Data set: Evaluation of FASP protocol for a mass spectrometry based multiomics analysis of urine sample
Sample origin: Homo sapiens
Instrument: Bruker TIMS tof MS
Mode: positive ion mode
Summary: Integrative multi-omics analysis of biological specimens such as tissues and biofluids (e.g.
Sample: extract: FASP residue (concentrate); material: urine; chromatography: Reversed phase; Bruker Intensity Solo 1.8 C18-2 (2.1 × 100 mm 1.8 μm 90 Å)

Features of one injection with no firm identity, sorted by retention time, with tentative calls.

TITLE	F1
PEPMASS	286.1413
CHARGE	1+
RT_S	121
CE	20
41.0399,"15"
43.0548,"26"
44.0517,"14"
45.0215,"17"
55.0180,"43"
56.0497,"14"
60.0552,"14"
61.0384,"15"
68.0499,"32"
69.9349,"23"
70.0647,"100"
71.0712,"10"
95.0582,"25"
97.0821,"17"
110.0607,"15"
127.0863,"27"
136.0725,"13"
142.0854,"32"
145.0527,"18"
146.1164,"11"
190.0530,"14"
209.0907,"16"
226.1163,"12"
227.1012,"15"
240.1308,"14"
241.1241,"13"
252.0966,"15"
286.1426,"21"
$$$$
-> By mass alone: 142.0854 C7H12NO2+, 127.0863 C6H11N2O+, 70.0647 C4H8N+, 56.0497 C3H6N+, 55.0180 C3H3O+. No formula scored well. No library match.

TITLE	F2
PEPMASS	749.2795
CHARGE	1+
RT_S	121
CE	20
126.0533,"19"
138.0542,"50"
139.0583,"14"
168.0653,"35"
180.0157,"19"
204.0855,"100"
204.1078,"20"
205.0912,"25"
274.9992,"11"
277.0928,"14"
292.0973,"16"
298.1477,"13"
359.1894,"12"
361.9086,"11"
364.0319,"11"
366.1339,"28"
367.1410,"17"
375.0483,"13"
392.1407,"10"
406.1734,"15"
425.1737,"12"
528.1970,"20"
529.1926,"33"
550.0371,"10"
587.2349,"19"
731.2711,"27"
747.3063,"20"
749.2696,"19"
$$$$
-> C28H49N2O21+; most likely C28H48N2O21 as [M+H]+. No structure assigned. Class: Organooxygen compounds. Confidence 0.99.
Assigned peaks: 731.2711: C28H47N2O20+ (loss of H2O) | 587.2349: C20H43O19+ | 425.1737: C16H29N2O11+ | 406.1734: C20H26N2O7+• | 375.0483: C21H11O7+ | 367.1410: C21H21NO5+• | 366.1339: C24H18N2O2+• | 359.1894: C14H31O10+ | 298.1477: C11H24NO8+ | 292.0973: C21H12N2+• | 277.0928: C14H15NO5+• | 274.9992: C4H7N2O12+ | 204.0855: C8H14NO5+ | 180.0157: C7H4N2O4+• | 168.0653: C8H10NO3+ | 138.0542: C7H8NO2+
Possible structures for C28H48N2O21 [M+H]+ (probability): Glycan Man2a, CC(=O)NC1C(O)OC(CO)C(OC2OC(CO)C(OC3OC(COC4OC(CO)C(O)C(O)C4O)C(O)C(O)C3O)C(O)C2NC(C)=O)C1O, p=4% | alpha-Manp-(1->3)-Manp-(1->4)-GlcpNAc-(1->4)-GlcpNAc, CC(=O)NC1C(O)OC(CO)C(OC2OC(CO)C(OC3OC(CO)C(O)C(OC4OC(CO)C(O)C(O)C4O)C3O)C(O)C2NC(C)=O)C1O, p=4% | CC(=O)NC1C(O)OC(CO)C(OC2OC(CO)C(OC3OC(CO)C(OC4OC(CO)C(O)C(O)C4O)C(O)C3O)C(O)C2NC(C)=O)C1O, p=4% | CC(=O)NC1C(OC2C(O)C(CO)OC(O)C2NC(C)=O)OC(CO)C(OC2OC(COC3OC(CO)C(O)C(O)C3O)C(O)C(O)C2O)C1O, p=3% | alpha-Galp-(1->3)-Galp-(1->4)-GlcpNAc-(1->6)-GalpNAc, CC(=O)NC1C(O)OC(COC2OC(CO)C(OC3OC(CO)C(O)C(OC4OC(CO)C(O)C(O)C4O)C3O)C(O)C2NC(C)=O)C(O)C1O, p=3% | other, p=82%

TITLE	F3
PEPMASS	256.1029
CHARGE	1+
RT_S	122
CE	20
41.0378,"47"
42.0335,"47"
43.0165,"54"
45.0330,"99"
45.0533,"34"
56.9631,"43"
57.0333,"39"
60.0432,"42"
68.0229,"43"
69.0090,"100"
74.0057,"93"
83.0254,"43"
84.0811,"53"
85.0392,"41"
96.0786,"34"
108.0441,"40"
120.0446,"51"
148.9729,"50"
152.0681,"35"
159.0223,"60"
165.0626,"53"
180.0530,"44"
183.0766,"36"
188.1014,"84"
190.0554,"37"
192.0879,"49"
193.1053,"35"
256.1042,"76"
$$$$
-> The ion is C9H14N5O4+. This scan alone may not settle the call. Confidence 0.98.
Assigned peaks: 256.1042: C9H14N5O4+ precursor | 192.0879: C8H10N5O+ (loss of CH2O2 + H2O) | 188.1014: C7H14N3O3+ (loss of C2N2O) | 183.0766: C8H11N2O3+ (loss of CH3N3O) | 180.0530: C8H8N2O3+• | 152.0681: C6H8N4O+• | 120.0446: C7H6NO+ | 108.0441: C6H6NO+ | 85.0392: C3H5N2O+ | 84.0811: C5H10N+ | 69.0090: C2HN2O+ | 57.0333: C3H5O+ | 45.0330: C2H5O+ | 42.0335: C2H4N+ | 41.0378: C3H5+

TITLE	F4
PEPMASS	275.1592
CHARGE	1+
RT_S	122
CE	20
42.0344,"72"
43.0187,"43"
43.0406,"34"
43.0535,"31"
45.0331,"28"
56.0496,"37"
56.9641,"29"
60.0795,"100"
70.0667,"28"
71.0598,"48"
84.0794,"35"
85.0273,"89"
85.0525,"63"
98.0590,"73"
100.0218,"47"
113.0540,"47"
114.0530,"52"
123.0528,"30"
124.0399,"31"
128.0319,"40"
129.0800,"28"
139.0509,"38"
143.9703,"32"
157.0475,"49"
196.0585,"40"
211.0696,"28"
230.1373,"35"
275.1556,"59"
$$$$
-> Neutral losses: CH3NO to 230.1373. By mass alone: 71.0598 C3H7N2+, 56.0496 C3H6N+, 45.0331 C2H5O+, 43.0535 C3H7+. No formula scored well. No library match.

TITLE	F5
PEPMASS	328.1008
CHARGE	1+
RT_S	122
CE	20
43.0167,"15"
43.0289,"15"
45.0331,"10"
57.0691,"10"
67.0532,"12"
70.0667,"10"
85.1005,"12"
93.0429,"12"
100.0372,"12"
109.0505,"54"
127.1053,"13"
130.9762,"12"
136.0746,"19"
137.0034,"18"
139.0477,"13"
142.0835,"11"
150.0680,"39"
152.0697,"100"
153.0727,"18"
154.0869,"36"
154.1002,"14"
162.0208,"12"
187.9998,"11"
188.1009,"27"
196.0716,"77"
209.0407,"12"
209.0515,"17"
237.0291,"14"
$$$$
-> Tentatively Acetaminophen glucuronide, CC(=O)Nc1ccc(OC2OC(C(=O)O)C(O)C(O)C2O)cc1 or a related isomer (C14H17NO8, [M+H]+).

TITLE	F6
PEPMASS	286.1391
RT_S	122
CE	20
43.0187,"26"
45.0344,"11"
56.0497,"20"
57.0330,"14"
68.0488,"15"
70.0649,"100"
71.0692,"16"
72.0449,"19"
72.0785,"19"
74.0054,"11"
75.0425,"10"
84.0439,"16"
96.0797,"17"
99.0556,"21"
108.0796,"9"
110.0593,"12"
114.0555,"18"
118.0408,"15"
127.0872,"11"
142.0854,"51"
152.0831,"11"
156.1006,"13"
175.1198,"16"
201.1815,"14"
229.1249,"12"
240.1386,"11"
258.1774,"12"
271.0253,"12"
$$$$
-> C12H20N3O5+; most likely C12H19N3O5 as [M+H]+. No structure assigned. This scan alone may not settle the call. Confidence 0.74.
Assigned peaks: 156.1006: C8H14NO2+ | 152.0831: C9H12O2+• | 142.0854: C7H12NO2+ | 118.0408: C8H6O+• | 110.0593: C6H8NO+ | 108.0796: C7H10N+ | 99.0556: C4H7N2O+ | 96.0797: C6H10N+ | 84.0439: C4H6NO+ | 72.0449: C3H6NO+ | 70.0649: C4H8N+ | 68.0488: C4H6N+ | 57.0330: C3H5O+ | 56.0497: C3H6N+ | 43.0187: C2H3O+
Possible structures for C12H19N3O5 [M+H]+ (probability): CC(=O)NCCc1cn(C2OC(CO)C(O)C2O)cn1 (in silico), p=12% | other, p=88%

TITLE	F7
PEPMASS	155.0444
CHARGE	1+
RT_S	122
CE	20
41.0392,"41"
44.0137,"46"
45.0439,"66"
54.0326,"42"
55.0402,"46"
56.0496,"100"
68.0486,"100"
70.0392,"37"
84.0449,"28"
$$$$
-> [M+H]+ of C6H6N2O3; best candidate, uncertain: Acipimox, Cc1cnc(C(=O)O)c[n+]1[O-]. This scan alone may not settle the call. Confidence 0.53.
Assigned peaks: 84.0449: C4H6NO+ (loss of C2HNO2) | 68.0486: C4H6N+ (loss of C2HNO3) | 56.0496: C3H6N+ (loss of C3HNO3) | 44.0137: CH2NO+ | 41.0392: C3H5+
Possible structures for C6H6N2O3 [M+H]+ (probability): Acipimox, Cc1cnc(C(=O)O)c[n+]1[O-], p=53% | other, p=47%

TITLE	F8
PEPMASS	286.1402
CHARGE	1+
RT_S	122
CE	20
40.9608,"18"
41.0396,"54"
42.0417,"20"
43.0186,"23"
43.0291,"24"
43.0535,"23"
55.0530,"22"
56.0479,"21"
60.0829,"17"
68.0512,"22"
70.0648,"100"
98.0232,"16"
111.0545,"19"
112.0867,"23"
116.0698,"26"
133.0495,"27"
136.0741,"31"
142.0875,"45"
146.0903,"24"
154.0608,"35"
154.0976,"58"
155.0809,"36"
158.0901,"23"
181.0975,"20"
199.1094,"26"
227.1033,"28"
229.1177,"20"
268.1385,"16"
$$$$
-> Best ion formula, uncertain: C15H21NNaO3+.

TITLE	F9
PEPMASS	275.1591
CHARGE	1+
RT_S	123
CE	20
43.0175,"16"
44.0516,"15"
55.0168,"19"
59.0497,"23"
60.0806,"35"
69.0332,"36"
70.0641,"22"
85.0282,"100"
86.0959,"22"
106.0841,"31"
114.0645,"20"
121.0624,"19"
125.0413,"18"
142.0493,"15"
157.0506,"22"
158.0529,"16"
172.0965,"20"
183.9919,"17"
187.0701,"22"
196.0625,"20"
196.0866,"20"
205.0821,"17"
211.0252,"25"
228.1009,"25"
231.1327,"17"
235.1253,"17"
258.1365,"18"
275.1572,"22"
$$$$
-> By mass alone: 172.0965 C8H14NO3+, 142.0493 C6H8NO3+, 86.0959 C5H12N+, 85.0282 C4H5O2+, 69.0332 C4H5O+, 60.0806 C3H10N+, 43.0175 C2H3O+. Formula candidates: C12H23N2O5+ 0.49. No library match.

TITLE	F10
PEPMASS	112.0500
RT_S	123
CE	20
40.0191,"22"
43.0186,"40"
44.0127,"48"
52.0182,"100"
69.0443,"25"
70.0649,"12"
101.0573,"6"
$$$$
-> [M+H]+ of C4H5N3O; best candidate, uncertain: Cytosine, N=c1ccnc(O)[nH]1. Confidence 0.56.
Assigned peaks: 69.0443: C3H5N2+ (loss of HNCO) | 52.0182: C3H2N+ (loss of CH4N2O) | 44.0127: CH2NO+ (loss of C3H4N2) | 43.0186: C2H3O+ (loss of C2H3N3)
Possible structures for C4H5N3O [M+H]+ (probability): Cytosine, N=c1ccnc(O)[nH]1, p=56% | other, p=44%

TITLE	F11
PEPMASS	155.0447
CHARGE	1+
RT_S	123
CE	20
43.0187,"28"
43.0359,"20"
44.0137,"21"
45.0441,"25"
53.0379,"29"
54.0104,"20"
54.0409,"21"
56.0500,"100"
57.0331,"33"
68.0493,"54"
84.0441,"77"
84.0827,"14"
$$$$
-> The ion is C6H7N2O3+. Class: Azolidines. Confidence 0.93.
Assigned peaks: 84.0441: C4H6NO+ (loss of C2HNO2) | 68.0493: C4H6N+ (loss of C2HNO3) | 57.0331: C3H5O+ (loss of C3H2N2O2) | 56.0500: C3H6N+ (loss of C3HNO3) | 53.0379: C4H5+ | 44.0137: CH2NO+
Possible structures for C6H8N2O4 [M+H-H2O]+ (probability): hydantoin-5-propionic acid, O=C(O)CCC1NC(=O)NC1=O, p=30% | other, p=70%

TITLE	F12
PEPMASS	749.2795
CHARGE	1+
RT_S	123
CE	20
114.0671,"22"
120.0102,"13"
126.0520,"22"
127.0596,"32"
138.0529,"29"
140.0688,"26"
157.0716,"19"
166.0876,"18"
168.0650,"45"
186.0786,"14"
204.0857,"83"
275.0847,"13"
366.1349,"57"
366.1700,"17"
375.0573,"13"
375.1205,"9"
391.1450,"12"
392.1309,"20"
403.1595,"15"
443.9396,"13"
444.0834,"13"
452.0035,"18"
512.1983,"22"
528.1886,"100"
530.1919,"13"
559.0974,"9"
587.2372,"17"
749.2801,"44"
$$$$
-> Likely Glycan Man2a, CC(=O)NC1C(O)OC(CO)C(OC2OC(CO)C(OC3OC(COC4OC(CO)C(O)C(O)C4O)C(O)C(O)C3O)C(O)C2NC(C)=O)C1O or a close isomer (C28H48N2O21, [M+H]+). Class: Organooxygen compounds. Confidence 0.74.
Assigned peaks: 749.2801: C28H49N2O21+ precursor | 587.2372: C20H43O19+ | 528.1886: C20H34NO15+ | 444.0834: C13H20N2O15+• | 403.1595: C18H27O10+ | 392.1309: C16H24O11+• | 391.1450: C16H25NO10+• | 375.1205: C23H19O5+ | 375.0573: C17H13NO9+• | 366.1700: C22H24NO4+ | 366.1349: C24H18N2O2+• | 204.0857: C8H14NO5+ | 186.0786: C11H10N2O+• | 168.0650: C8H10NO3+

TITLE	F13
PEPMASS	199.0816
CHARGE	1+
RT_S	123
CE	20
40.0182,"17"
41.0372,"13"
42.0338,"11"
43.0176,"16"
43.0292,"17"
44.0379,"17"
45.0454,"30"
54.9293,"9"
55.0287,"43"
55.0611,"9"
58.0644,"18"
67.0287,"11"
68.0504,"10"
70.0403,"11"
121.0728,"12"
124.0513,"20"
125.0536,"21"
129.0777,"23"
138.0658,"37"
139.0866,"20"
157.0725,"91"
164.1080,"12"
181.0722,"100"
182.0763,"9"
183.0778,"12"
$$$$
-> [M+H]+ of C7H10N4O3; best candidate, uncertain: 5-Acetylamino-6-amino-3-methyluracil, CC(=O)Nc1c(N)[nH]c(=O)n(C)c1=O. Confidence 0.62.
Assigned peaks: 181.0722: C7H9N4O2+ (loss of H2O) | 138.0658: C6H8N3O+ (loss of CH3NO2) | 67.0287: C3H3N2+ | 58.0644: C3H8N+ | 55.0287: C2H3N2+ | 43.0176: C2H3O+ | 42.0338: C2H4N+ | 40.0182: C2H2N+
Possible structures for C7H10N4O3 [M+H]+ (probability): 5-Acetylamino-6-amino-3-methyluracil, CC(=O)Nc1c(N)[nH]c(=O)n(C)c1=O, p=62% | 6-amino-5[N-methylformylamino]-1-methyluracil, CC(=O)Nc1c(O)nc(=O)n(C)c1N, p=5% | other, p=33%

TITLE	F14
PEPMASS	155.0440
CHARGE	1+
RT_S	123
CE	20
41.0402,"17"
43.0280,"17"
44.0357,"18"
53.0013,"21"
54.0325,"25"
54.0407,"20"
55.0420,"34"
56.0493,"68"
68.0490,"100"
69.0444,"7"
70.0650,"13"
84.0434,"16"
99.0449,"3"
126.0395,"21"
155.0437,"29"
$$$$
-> C6H7N2O3+; most likely C6H6N2O3 as [M+H]+. No structure assigned. This scan alone may not settle the call. Confidence 0.74.
Assigned peaks: 155.0437: C6H7N2O3+ precursor | 84.0434: C4H6NO+ (loss of C2HNO2) | 69.0444: C3H5N2+ (loss of C3H2O3) | 68.0490: C4H6N+ (loss of C2HNO3) | 56.0493: C3H6N+ (loss of C3HNO3) | 53.0013: C3HO+
Possible structures for C6H6N2O3 [M+H]+ (probability): Acipimox, Cc1cnc(C(=O)O)c[n+]1[O-], p=26% | other, p=74%

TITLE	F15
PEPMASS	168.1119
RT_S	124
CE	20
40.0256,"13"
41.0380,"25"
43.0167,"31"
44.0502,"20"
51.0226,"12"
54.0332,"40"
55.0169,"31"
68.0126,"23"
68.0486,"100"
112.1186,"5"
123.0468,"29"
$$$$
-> Best ion formula, uncertain: C8H14N3O+. This scan alone may not settle the call. Confidence 0.73.
Assigned peaks: 68.0486: C4H6N+ | 68.0126: C3H2NO+ | 55.0169: C3H3O+ | 54.0332: C3H4N+ | 51.0226: C4H3+ | 44.0502: C2H6N+ | 41.0380: C3H5+
Possible structures for C8H13N3O [M+H]+ (probability): N-[2-(1-methylimidazol-4-yl)ethyl]acetamide, CC(=O)NCCc1cn(C)cn1, p=14% | other, p=86%

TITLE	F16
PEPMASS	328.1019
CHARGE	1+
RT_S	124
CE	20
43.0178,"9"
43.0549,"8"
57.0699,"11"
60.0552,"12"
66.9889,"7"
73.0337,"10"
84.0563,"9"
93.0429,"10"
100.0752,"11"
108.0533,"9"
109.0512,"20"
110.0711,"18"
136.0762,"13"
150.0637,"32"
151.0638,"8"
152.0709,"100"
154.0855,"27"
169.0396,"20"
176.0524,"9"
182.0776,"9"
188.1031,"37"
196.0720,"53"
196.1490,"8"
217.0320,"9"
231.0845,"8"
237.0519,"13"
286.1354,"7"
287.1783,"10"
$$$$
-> Neutral losses: C6H8O6 to 152.0709. By mass alone: 154.0855 C8H12NO2+, 110.0711 C5H8N3+, 100.0752 C5H10NO+, 57.0699 C4H9+, 43.0178 C2H3O+. No formula scored well. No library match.

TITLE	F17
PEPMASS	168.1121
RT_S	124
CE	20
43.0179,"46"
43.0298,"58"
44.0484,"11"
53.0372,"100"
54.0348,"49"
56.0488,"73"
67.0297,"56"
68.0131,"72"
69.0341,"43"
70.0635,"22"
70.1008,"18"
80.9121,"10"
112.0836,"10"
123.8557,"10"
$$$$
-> Best ion formula, uncertain: C8H14N3O+. This scan alone may not settle the call. Confidence 0.73.
Assigned peaks: 69.0341: C4H5O+ (loss of C4H9N3) | 68.0131: C3H2NO+ | 67.0297: C3H3N2+ | 56.0488: C3H6N+ | 44.0484: C2H6N+ | 43.0179: C2H3O+
Possible structures for C8H13N3O [M+H]+ (probability): N-[2-(1-methylimidazol-4-yl)ethyl]acetamide, CC(=O)NCCc1cn(C)cn1, p=14% | other, p=86%

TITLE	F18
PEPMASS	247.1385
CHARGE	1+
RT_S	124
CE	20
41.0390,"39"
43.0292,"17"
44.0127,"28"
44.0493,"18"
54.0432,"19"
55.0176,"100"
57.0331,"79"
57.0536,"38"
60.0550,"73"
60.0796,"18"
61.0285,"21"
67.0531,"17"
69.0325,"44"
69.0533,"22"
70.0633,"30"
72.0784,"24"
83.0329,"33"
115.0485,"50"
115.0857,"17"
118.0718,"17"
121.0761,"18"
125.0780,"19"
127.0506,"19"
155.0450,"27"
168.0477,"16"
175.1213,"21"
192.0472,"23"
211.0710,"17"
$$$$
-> Best ion formula, uncertain: C9H19N4O4+. The call may need more than this one scan. Confidence 0.52.
Assigned peaks: 155.0450: C6H7N2O3+ (loss of C3H12N2O) | 127.0506: C5H7N2O2+ | 121.0761: C7H9N2+ | 115.0857: C5H11N2O+ | 69.0325: C4H5O+ | 67.0531: C5H7+ | 61.0285: C2H5O2+ | 60.0796: C3H10N+ | 57.0331: C3H5O+ | 55.0176: C3H3O+ | 44.0493: C2H6N+ | 44.0127: CH2NO+ | 41.0390: C3H5+

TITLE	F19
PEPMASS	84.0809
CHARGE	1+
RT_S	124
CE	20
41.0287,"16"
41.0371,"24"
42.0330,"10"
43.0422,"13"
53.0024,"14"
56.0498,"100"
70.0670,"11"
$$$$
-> Neutral losses: C2H4 to 56.0498. By mass alone: 56.0498 C3H6N+. No formula scored well. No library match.
